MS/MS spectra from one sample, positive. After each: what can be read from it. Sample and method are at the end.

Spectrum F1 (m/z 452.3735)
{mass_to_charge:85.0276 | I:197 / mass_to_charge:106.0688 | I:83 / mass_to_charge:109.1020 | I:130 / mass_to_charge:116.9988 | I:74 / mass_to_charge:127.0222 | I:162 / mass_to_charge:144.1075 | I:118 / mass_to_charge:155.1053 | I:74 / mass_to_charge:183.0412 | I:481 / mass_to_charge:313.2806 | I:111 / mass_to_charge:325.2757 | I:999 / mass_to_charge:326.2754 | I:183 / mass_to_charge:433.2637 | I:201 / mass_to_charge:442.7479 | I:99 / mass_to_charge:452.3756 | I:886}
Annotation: Best ion formula, uncertain: C27H50NO4+. Estimated probability 0.60. Elutes at 8.6 min.

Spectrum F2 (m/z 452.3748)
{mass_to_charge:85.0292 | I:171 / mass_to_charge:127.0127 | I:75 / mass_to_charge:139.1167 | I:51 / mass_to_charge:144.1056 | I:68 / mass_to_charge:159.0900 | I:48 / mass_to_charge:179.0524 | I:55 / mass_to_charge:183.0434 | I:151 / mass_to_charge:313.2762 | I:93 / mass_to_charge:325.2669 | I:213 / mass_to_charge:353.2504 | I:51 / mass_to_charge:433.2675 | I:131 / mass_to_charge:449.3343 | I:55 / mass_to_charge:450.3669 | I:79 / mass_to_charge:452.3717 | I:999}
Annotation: Small ions: 85.0292 C4H5O2+. Elutes at 8.6 min.

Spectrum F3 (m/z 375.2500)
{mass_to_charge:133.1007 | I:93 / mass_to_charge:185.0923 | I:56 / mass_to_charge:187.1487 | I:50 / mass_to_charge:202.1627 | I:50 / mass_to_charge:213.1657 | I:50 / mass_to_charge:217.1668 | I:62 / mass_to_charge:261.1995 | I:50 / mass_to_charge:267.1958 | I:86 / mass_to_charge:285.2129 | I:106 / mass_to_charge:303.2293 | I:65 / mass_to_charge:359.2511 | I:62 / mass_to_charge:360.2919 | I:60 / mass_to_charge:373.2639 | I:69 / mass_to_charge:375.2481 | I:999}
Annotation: Best ion formula, uncertain: C21H36NaO4+. A better scan would help confirm this. Elutes at 8.5 min.

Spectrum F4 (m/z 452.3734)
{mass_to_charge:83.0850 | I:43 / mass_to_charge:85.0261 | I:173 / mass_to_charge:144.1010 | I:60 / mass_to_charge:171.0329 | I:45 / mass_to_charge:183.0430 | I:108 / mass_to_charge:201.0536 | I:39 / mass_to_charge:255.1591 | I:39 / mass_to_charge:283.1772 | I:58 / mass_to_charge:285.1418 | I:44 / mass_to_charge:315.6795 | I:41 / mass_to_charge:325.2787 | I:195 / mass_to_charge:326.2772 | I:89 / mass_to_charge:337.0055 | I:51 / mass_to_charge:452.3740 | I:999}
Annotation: Best ion formula, uncertain: C27H50NO4+. Elutes at 8.6 min.

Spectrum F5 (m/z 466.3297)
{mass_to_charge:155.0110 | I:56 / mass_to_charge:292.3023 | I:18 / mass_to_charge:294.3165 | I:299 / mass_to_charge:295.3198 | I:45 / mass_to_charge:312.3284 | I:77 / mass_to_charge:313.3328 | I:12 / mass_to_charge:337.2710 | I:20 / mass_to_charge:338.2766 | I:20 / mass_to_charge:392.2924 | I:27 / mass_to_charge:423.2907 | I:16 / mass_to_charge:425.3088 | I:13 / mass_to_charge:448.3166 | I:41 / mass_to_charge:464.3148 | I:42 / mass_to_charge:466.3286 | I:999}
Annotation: A weak lead: LPE O-18:1, C23H48NO6P, [M+H]+. A better scan would help confirm this. Estimated probability 0.69. Elutes at 8.6 min.

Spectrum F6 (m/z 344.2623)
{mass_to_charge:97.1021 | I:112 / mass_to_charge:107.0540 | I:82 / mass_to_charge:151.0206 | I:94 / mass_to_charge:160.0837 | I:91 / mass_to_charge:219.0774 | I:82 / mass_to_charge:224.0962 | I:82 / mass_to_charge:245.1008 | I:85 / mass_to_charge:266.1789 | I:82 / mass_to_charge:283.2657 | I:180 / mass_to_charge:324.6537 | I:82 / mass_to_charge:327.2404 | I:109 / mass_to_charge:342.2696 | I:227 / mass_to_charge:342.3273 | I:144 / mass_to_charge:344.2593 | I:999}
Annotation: Best ion formula, uncertain: C19H38NO2S+. A better scan would help confirm this. Elutes at 8.6 min.

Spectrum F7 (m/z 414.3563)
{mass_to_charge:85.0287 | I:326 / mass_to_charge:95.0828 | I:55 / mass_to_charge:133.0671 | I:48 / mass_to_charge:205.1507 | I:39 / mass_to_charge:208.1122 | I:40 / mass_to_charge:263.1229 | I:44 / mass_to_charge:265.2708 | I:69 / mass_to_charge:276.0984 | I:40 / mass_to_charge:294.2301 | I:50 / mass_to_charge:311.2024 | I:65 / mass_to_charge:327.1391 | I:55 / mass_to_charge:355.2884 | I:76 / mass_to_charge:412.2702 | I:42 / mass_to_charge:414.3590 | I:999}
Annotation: Best ion formula, uncertain: C24H48NO4+. Elutes at 8.5 min.

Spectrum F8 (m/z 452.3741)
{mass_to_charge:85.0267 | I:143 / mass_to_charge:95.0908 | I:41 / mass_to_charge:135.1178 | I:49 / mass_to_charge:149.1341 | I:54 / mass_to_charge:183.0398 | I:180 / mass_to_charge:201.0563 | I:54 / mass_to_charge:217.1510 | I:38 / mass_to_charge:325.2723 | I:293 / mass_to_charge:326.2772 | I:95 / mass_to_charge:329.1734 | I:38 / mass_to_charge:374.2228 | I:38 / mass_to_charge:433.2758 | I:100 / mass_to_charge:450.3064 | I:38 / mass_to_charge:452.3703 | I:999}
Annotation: Best ion formula, uncertain: C27H50NO4+. Elutes at 8.6 min.

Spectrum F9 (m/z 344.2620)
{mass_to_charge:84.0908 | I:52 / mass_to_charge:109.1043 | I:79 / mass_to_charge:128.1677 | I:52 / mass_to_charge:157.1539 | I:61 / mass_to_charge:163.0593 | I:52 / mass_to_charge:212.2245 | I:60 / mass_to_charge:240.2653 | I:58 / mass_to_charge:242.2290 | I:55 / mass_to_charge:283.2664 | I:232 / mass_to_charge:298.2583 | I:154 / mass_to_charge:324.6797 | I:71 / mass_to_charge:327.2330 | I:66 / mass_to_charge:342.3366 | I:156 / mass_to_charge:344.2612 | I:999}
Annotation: Best ion formula, uncertain: C19H38NO2S+. A better scan would help confirm this. Elutes at 8.6 min.

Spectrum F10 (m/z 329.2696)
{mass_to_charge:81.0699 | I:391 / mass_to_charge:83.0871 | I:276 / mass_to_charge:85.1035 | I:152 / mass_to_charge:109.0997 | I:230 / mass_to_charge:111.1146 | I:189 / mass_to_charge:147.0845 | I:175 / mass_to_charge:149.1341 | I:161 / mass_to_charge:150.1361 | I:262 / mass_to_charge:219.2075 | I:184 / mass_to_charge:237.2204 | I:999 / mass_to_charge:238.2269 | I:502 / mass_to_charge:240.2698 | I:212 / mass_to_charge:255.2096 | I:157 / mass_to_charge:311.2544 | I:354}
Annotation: Best ion formula, uncertain: C19H37O4+. Some main peaks are unassigned, so the spectrum may be mixed. Elutes at 8.6 min.

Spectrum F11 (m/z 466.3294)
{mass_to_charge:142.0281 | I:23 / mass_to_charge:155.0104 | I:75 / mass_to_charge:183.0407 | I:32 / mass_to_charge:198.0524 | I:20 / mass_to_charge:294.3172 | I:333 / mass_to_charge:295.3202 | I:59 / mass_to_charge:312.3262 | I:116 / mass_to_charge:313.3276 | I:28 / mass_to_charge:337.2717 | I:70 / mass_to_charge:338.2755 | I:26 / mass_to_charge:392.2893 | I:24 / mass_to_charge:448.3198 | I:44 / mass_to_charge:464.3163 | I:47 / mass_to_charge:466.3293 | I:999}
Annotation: Likely the lipid LPE O-18:1 (C23H48NO6P, [M+H]+). Estimated probability 0.86. Elutes at 8.5 min.

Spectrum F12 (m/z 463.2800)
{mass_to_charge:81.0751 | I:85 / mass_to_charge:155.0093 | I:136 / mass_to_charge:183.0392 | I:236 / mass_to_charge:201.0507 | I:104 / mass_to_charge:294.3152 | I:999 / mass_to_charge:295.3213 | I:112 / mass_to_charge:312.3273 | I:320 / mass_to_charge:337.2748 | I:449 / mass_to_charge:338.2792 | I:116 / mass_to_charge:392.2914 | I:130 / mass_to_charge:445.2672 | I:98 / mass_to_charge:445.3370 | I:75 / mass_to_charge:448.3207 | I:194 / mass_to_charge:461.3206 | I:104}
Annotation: Best ion formula, uncertain: C23H44O7P+. Elutes at 8.6 min.

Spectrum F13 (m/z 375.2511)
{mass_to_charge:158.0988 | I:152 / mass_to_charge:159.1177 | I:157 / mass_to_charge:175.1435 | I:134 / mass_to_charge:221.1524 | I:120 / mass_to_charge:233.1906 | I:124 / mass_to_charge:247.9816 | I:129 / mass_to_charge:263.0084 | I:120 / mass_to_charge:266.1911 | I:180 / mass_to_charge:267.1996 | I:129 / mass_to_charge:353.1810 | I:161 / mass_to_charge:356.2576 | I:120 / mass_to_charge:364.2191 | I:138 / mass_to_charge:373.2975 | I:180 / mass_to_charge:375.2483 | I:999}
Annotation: Best ion formula, uncertain: C21H36NaO4+. A better scan would help confirm this. Some main peaks are unassigned, so the spectrum may be mixed. Elutes at 8.5 min.

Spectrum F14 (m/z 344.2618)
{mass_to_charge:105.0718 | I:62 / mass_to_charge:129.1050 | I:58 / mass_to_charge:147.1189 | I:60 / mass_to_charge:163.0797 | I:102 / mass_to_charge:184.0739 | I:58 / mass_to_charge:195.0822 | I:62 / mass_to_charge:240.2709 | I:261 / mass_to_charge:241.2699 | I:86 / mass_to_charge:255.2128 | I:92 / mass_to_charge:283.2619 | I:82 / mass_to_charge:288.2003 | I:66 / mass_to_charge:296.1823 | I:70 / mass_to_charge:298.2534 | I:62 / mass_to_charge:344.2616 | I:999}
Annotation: Best ion formula, uncertain: C19H38NO2S+. A better scan would help confirm this. Elutes at 8.7 min.

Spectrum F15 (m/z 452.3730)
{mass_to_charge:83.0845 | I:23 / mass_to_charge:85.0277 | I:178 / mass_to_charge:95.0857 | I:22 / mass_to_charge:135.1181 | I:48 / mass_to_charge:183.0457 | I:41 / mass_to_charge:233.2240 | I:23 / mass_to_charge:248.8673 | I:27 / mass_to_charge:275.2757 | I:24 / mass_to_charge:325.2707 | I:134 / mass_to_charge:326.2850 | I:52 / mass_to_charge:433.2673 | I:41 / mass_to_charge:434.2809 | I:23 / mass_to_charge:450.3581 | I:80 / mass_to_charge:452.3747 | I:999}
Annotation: Small ions: 95.0857 C7H11+, 85.0277 C4H5O2+, 83.0845 C6H11+. Elutes at 8.5 min.

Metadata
Species: Mus musculus
Mass spectrometer: maXis
Preparation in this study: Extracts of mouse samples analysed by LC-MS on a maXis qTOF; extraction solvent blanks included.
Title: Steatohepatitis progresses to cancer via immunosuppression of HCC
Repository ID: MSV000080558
